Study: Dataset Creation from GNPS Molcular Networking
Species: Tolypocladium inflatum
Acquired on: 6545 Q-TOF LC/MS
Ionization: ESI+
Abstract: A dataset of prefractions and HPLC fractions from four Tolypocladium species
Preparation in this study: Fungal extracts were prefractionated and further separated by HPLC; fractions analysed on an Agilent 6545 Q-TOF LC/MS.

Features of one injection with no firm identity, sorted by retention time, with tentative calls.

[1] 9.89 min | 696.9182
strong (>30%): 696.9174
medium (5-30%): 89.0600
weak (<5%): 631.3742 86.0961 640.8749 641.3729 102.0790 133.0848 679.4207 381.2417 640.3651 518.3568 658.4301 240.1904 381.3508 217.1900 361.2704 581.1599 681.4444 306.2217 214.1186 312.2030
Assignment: Fragments with one fitting formula: 89.0600 C4H9O2+, 86.0961 C5H12N+. Possible markers: 89.0600 (polyethylene glycol unit), 86.0961 (leucine or isoleucine immonium). No confident formula. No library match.

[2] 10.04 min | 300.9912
strong (>30%): 108.0018 102.0336 [C7H4N+] 122.0057 [C6H4NS+] 166.9864 [C7H5NS2+•] 109.0106 [C6H5S+]
medium (5-30%): 165.9782 [C7H4NS2+] 90.0344 [C6H4N+] 91.0417 [C6H5N+•] 123.0134 [C6H5NS+•] 103.0404 63.0226 [C5H3+] 63.9436 138.9657 109.9977 57.9877 136.0142 56.0505 93.0707 225.0464 116.0499 [C8H6N+] 217.0888 96.0013
Assignment: Ion C14H9N2S3+, likely [M+H]+ of C14H8N2S3; structure open. Confidence 0.81.
Structure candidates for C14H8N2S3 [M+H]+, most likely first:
2-(1,3-benzothiazol-2-ylsulfanyl)-1,3-benzothiazole, c1ccc2sc(Sc3nc4ccccc4s3)nc2c1: 0.11
N#CC(=Cc1cccs1)Sc1nc2ccccc2s1: 0.06
2-(1,2-benzothiazol-3-ylsulfanyl)-1,3-benzothiazole, c1ccc2sc(Sc3nsc4ccccc34)nc2c1: 0.04
something else: 0.79

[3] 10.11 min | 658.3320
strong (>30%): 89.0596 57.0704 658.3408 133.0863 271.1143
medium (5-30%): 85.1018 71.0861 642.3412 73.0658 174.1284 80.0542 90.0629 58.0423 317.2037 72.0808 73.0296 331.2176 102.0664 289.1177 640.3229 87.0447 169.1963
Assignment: Fragments with one fitting formula: 174.1284 C12H16N+, 133.0863 C6H13O3+, 102.0664 C3H8N3O+, 89.0596 C4H9O2+, 87.0447 C4H7O2+, 85.1018 C6H13+, 72.0808 C4H10N+, 71.0861 C5H11+, 57.0704 C4H9+. Possible markers: 133.0863 (polyethylene glycol unit), 89.0596 (polyethylene glycol unit). Tentative formulas, best first: C34H48N3O10+, score 0.34. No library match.
